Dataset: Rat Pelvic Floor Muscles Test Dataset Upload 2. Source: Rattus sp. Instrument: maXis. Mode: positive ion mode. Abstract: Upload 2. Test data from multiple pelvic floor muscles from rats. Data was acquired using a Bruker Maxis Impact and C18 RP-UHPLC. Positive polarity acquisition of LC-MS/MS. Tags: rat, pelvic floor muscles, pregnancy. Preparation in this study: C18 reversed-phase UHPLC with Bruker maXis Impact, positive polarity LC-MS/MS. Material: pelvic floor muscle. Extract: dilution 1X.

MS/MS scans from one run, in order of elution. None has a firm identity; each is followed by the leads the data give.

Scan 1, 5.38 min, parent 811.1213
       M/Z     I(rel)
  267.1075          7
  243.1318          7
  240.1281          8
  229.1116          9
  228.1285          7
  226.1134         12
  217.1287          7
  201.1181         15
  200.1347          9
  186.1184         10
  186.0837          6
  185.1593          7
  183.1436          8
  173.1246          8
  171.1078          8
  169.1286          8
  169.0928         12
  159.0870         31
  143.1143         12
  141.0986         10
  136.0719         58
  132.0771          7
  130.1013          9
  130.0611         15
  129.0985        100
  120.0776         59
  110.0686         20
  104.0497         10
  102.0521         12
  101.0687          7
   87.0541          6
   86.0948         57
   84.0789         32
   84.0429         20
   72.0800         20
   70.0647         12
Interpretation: By mass alone: 87.0541 C3H7N2O+, 72.0800 C4H10N+, 70.0647 C4H8N+. No confident formula. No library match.

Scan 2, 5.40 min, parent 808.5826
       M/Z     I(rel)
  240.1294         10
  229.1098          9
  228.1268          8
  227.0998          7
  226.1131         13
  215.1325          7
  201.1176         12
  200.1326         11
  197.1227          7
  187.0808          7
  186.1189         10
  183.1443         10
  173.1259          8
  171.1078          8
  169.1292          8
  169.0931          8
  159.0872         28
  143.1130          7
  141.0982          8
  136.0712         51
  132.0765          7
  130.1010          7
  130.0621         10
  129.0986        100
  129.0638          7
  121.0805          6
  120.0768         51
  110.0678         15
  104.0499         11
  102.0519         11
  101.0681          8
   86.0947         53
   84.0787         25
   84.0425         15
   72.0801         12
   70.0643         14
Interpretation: By mass alone: 72.0801 C4H10N+, 70.0643 C4H8N+. No confident formula. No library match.

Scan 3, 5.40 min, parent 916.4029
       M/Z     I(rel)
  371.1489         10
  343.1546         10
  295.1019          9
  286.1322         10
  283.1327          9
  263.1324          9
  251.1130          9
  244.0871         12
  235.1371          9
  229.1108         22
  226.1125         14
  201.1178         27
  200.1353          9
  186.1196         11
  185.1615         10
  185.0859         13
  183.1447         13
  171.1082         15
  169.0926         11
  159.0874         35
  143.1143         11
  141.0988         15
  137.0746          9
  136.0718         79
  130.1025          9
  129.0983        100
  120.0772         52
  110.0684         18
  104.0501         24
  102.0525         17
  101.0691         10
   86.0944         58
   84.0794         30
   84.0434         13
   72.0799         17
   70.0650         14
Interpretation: By mass alone: 84.0434 C4H6NO+, 72.0799 C4H10N+, 70.0650 C4H8N+. No confident formula. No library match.

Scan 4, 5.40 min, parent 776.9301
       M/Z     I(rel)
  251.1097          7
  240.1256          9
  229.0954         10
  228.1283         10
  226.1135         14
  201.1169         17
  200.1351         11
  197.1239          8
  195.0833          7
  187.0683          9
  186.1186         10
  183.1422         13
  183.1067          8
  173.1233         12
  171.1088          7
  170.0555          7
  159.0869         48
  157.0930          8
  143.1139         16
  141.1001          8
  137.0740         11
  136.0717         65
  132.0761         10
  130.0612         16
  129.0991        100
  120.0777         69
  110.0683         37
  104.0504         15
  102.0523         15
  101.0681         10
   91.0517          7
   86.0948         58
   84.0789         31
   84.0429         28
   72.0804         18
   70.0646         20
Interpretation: By mass alone: 72.0804 C4H10N+, 70.0646 C4H8N+. Possible markers: 70.0646 (proline immonium). No confident formula. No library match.

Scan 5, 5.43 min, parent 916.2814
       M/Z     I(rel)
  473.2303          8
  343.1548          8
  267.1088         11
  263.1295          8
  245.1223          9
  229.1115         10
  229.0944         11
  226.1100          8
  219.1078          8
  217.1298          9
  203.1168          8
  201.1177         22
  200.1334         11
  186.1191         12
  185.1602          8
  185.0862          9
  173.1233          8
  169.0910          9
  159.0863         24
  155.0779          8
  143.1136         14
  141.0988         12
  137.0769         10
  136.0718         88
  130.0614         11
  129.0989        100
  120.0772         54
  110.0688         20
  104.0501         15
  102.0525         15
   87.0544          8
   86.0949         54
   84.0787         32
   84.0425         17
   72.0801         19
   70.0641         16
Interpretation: By mass alone: 87.0544 C3H7N2O+, 72.0801 C4H10N+, 70.0641 C4H8N+. Possible markers: 70.0641 (proline immonium). No confident formula. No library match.

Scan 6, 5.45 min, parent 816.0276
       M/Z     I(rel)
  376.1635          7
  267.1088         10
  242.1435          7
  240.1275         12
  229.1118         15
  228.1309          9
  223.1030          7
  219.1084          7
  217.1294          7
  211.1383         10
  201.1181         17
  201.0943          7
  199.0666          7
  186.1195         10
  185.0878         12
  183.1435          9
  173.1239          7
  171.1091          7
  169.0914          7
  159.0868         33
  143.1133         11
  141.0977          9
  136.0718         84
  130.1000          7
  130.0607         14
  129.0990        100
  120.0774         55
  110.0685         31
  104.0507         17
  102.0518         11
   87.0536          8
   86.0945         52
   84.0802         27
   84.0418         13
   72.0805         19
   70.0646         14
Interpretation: By mass alone: 84.0802 C5H10N+, 72.0805 C4H10N+, 70.0646 C4H8N+. Possible markers: 84.0802 (lysine or pipecolate immonium). No confident formula. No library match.

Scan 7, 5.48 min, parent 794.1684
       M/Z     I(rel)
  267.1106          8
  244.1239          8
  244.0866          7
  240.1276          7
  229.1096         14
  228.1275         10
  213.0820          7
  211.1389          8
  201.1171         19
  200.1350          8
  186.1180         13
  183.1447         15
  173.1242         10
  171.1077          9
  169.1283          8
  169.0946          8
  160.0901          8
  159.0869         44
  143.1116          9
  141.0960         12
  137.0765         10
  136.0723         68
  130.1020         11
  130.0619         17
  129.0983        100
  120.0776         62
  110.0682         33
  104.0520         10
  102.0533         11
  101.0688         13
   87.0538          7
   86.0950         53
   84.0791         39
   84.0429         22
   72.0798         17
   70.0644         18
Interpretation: By mass alone: 72.0798 C4H10N+, 70.0644 C4H8N+. Possible markers: 70.0644 (proline immonium). No confident formula. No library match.

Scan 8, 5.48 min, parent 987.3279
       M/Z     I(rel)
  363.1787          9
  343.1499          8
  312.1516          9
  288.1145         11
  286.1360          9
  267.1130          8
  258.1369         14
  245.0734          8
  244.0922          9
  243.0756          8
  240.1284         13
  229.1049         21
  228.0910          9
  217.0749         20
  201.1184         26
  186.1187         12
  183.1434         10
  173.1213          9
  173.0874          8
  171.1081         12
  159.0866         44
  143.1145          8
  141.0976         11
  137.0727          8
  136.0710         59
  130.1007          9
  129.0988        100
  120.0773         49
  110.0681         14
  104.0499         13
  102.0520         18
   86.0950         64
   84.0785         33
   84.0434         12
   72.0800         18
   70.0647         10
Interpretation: By mass alone: 84.0434 C4H6NO+, 72.0800 C4H10N+, 70.0647 C4H8N+. No confident formula. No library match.

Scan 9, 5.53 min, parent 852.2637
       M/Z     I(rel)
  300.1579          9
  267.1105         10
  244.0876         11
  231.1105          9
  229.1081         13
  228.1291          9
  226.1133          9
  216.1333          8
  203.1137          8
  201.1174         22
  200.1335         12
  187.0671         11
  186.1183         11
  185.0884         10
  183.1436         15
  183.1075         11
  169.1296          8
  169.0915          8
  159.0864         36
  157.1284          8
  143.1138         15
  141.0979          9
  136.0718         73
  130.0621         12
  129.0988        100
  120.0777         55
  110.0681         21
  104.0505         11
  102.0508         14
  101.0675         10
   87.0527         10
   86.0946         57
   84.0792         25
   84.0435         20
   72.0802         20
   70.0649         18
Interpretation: By mass alone: 84.0435 C4H6NO+, 72.0802 C4H10N+, 70.0649 C4H8N+. Possible markers: 84.0435 (glutamate or glutamine fragment), 70.0649 (proline immonium). No confident formula. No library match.

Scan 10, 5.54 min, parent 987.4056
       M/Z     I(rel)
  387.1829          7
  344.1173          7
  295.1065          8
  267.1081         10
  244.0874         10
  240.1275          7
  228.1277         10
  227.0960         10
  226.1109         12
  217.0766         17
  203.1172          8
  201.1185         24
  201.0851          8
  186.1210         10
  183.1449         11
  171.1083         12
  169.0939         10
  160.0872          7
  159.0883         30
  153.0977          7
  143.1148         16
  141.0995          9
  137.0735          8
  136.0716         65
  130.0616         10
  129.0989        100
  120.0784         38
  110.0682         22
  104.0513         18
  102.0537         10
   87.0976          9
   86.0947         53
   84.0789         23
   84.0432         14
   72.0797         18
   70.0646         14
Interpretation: By mass alone: 102.0537 C4H8NO2+, 84.0432 C4H6NO+, 72.0797 C4H10N+, 70.0646 C4H8N+. No confident formula. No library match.

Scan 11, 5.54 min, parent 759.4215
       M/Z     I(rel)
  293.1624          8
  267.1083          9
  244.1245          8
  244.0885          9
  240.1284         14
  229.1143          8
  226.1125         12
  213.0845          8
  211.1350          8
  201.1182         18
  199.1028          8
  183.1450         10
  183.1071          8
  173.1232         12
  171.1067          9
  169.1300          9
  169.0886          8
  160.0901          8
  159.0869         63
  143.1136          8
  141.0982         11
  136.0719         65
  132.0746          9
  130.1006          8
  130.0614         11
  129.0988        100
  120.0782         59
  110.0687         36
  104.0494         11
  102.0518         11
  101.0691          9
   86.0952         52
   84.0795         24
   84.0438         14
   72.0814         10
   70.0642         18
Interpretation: By mass alone: 104.0494 C7H6N+, 86.0952 C5H12N+, 84.0795 C5H10N+, 84.0438 C4H6NO+, 70.0642 C4H8N+. Possible markers: 86.0952 (leucine or isoleucine immonium), 84.0795 (lysine or pipecolate immonium), 70.0642 (proline immonium). No confident formula. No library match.

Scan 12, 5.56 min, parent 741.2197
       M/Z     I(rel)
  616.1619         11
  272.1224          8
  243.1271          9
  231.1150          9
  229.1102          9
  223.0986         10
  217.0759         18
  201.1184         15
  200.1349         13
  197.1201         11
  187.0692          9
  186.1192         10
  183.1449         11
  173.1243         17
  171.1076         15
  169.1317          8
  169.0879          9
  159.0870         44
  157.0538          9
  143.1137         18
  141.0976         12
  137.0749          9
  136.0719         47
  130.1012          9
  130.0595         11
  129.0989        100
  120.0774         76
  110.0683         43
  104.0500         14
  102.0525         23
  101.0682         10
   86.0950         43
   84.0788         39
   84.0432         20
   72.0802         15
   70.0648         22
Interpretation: By mass alone: 84.0432 C4H6NO+, 72.0802 C4H10N+, 70.0648 C4H8N+. Possible markers: 84.0432 (glutamate or glutamine fragment), 70.0648 (proline immonium). No confident formula. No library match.

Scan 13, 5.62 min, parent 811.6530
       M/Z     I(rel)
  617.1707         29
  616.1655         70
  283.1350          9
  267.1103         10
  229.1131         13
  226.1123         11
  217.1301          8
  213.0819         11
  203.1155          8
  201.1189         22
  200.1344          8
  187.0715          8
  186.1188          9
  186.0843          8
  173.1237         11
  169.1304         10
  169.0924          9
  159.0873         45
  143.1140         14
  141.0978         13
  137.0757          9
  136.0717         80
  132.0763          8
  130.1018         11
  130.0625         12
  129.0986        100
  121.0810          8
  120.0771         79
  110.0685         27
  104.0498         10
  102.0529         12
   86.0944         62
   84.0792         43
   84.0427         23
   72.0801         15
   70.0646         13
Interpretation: By mass alone: 72.0801 C4H10N+, 70.0646 C4H8N+. No confident formula. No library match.

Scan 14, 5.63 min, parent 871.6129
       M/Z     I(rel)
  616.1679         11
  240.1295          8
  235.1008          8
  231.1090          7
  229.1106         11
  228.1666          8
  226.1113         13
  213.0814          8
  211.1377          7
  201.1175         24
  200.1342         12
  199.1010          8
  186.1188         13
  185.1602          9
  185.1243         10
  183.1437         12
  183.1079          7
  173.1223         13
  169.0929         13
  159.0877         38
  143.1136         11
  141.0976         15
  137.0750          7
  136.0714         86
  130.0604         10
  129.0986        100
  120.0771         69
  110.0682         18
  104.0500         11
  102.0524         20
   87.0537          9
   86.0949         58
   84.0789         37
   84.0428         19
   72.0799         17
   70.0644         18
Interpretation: By mass alone: 72.0799 C4H10N+, 70.0644 C4H8N+. Possible markers: 70.0644 (proline immonium). No confident formula. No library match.

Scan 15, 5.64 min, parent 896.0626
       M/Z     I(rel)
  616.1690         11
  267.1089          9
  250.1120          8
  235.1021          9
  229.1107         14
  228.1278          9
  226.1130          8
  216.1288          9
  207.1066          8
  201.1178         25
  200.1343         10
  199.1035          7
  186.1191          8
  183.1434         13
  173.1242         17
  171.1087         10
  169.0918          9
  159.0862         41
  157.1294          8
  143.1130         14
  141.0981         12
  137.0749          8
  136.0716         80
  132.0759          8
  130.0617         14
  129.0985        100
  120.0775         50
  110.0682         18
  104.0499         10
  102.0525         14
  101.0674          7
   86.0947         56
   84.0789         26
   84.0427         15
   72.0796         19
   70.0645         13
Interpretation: By mass alone: 72.0796 C4H10N+, 70.0645 C4H8N+. No confident formula. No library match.

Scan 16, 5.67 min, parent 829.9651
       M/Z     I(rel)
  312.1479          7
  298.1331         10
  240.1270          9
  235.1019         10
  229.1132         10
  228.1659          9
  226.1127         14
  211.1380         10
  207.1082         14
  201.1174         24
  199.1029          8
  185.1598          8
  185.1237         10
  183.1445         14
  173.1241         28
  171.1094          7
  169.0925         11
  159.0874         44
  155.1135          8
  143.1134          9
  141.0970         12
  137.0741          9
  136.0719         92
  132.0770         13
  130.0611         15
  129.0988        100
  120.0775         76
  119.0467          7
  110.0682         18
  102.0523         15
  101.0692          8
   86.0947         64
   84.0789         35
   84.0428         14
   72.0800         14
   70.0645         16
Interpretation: By mass alone: 72.0800 C4H10N+, 70.0645 C4H8N+. Possible markers: 70.0645 (proline immonium). No confident formula. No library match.
